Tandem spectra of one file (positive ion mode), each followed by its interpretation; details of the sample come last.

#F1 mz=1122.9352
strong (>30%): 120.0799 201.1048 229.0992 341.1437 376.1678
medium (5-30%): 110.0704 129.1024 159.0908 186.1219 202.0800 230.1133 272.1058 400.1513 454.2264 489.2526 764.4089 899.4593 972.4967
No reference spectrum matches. No confident formula. Low-mass fragments fit 159.0908 C10H11N2+, 110.0704 C5H8N3+. Observed at 380 s.

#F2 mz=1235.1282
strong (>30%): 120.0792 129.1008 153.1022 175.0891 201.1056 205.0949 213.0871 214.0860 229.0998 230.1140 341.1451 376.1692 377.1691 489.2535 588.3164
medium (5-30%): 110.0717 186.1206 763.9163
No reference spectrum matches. No confident formula. Low-mass fragments fit 153.1022 C8H13N2O+. Observed at 381 s.

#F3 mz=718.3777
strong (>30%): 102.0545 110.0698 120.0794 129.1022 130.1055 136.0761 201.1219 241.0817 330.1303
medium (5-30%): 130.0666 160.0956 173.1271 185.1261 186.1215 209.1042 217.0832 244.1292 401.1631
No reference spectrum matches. No confident formula. Low-mass fragments fit 102.0545 C4H8NO2+. Observed at 382 s.

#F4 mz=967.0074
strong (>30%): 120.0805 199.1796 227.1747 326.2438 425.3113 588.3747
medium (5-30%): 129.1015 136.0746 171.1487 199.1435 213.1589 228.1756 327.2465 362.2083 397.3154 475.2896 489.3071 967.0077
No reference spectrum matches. No confident formula. Low-mass fragments fit 171.1487 C9H19N2O+. Observed at 383 s.

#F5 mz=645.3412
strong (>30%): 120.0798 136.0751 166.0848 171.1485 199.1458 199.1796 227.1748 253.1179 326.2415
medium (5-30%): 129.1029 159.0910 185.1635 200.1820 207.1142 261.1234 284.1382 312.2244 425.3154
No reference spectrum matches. No confident formula. Low-mass fragments fit 171.1485 C9H19N2O+, 159.0910 C10H11N2+, 136.0751 C8H10NO+. Observed at 385 s.

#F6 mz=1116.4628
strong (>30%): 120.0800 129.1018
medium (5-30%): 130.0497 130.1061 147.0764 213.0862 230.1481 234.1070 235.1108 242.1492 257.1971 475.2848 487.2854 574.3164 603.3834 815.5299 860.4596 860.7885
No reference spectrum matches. No confident formula. Low-mass fragments fit 130.0497 C5H8NO3+. Observed at 388 s.

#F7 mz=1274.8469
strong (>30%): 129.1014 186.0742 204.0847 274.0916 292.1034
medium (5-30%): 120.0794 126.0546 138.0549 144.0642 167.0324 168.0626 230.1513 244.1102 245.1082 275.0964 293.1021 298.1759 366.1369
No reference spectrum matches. No confident formula. Low-mass fragments fit 144.0642 C6H10NO3+, 138.0549 C7H8NO2+, 126.0546 C6H8NO2+. Observed at 388 s.

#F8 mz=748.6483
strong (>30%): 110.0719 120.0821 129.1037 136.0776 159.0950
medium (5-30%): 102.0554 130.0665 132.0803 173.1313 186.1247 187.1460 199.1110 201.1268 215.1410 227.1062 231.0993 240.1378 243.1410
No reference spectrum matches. No confident formula. Low-mass fragments fit 173.1313 C13H17+, 132.0803 C9H10N+. Observed at 390 s.

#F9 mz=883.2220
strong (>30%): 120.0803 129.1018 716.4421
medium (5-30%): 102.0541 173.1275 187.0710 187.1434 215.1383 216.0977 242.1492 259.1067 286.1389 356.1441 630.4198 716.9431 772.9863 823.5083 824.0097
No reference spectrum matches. No confident formula. Low-mass fragments fit 102.0541 C4H8NO2+. Observed at 396 s.

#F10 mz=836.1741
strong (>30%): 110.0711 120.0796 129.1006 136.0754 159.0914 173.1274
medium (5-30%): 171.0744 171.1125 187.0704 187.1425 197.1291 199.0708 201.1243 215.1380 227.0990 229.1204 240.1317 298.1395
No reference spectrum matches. No confident formula. Low-mass fragments fit 159.0914 C10H11N2+, 136.0754 C8H10NO+. Observed at 409 s.

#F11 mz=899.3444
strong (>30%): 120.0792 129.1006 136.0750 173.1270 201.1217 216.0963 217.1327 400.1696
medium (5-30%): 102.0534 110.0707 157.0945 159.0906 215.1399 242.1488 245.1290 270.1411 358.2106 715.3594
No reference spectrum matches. No confident formula. Low-mass fragments fit 159.0906 C10H11N2+, 110.0707 C5H8N3+. Observed at 409 s.

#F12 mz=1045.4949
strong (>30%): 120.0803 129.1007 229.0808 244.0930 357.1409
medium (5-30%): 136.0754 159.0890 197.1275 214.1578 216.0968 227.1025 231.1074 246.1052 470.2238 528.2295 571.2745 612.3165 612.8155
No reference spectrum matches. No confident formula. Low-mass fragments fit 136.0754 C8H10NO+. Observed at 412 s.

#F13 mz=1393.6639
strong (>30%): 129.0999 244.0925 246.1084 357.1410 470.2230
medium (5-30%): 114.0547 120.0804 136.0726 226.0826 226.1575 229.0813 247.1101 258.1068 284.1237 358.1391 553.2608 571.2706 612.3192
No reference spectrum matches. No confident formula. Low-mass fragments fit 114.0547 C5H8NO2+. Observed at 415 s.

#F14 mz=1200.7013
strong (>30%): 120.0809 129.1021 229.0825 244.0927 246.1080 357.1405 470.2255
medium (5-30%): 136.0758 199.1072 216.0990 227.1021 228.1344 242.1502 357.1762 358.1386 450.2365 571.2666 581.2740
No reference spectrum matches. No confident formula. Low-mass fragments fit 136.0758 C8H10NO+. Observed at 422 s.

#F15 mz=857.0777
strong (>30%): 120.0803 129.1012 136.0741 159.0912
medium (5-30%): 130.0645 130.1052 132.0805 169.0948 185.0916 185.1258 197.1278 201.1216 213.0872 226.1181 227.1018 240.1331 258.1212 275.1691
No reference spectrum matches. No confident formula. Low-mass fragments fit 159.0912 C10H11N2+, 132.0805 C9H10N+, 130.0645 C9H8N+. Observed at 422 s.

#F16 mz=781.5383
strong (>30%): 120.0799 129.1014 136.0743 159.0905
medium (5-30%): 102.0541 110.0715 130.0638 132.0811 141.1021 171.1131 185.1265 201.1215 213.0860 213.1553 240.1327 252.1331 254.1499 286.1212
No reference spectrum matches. No confident formula. Low-mass fragments fit 159.0905 C10H11N2+, 141.1021 C7H13N2O+, 130.0638 C9H8N+, 102.0541 C4H8NO2+. Observed at 422 s.

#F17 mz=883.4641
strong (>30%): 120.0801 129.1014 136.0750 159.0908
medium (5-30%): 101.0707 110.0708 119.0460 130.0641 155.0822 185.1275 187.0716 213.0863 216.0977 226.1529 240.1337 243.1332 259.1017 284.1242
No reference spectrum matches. No confident formula. Low-mass fragments fit 159.0908 C10H11N2+, 136.0750 C8H10NO+, 130.0641 C9H8N+, 101.0707 C4H9N2O+. Observed at 424 s.

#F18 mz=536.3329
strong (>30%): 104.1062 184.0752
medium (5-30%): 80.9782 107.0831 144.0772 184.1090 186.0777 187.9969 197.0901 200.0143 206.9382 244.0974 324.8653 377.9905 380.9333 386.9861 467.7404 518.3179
Tentative composition C26H51NO8P+. Observed at 425 s.

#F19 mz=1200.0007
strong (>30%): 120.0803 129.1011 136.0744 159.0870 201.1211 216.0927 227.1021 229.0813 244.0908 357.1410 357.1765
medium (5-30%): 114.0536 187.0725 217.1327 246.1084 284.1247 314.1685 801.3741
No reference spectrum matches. No confident formula. Low-mass fragments fit 114.0536 C5H8NO2+. Observed at 426 s.

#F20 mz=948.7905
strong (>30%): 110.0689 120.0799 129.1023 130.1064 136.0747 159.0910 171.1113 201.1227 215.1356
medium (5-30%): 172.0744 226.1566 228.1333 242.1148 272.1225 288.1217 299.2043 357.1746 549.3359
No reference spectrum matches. No confident formula. Low-mass fragments fit 159.0910 C10H11N2+. Observed at 427 s.

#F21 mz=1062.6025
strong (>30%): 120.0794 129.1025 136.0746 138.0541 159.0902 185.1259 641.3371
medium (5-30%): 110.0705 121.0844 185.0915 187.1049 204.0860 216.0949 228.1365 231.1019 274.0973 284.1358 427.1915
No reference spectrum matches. No confident formula. Low-mass fragments fit 159.0902 C10H11N2+, 110.0705 C5H8N3+. Observed at 427 s.

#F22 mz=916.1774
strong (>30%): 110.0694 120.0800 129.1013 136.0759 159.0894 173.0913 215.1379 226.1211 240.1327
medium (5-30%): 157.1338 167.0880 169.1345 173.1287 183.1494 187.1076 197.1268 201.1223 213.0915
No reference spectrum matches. No confident formula. Low-mass fragments fit 173.0913 C7H13N2O3+, 136.0759 C8H10NO+. Observed at 429 s.

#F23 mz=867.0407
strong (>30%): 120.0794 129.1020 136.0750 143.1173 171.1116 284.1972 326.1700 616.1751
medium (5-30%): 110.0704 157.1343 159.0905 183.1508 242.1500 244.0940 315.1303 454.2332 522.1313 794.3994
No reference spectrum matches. No confident formula. Low-mass fragments fit 159.0905 C10H11N2+, 143.1173 C7H15N2O+, 136.0750 C8H10NO+, 110.0704 C5H8N3+. Observed at 437 s.

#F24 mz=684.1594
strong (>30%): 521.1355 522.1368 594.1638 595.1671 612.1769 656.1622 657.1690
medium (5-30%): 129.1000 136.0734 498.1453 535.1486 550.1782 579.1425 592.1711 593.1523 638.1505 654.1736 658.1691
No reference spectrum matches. No confident formula. Precursor loses CO to 656.1622, CH2O2 to 638.1505. Observed at 439 s.

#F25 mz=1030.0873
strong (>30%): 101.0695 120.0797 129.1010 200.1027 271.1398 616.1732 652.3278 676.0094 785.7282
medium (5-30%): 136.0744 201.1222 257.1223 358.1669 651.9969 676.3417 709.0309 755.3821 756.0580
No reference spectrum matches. No confident formula. Observed at 440 s.

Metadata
Sample origin: Homo sapiens
Instrument: maXis
Method: aqueous extract, maXis
Material: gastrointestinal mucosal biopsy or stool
Data set: Human dataset
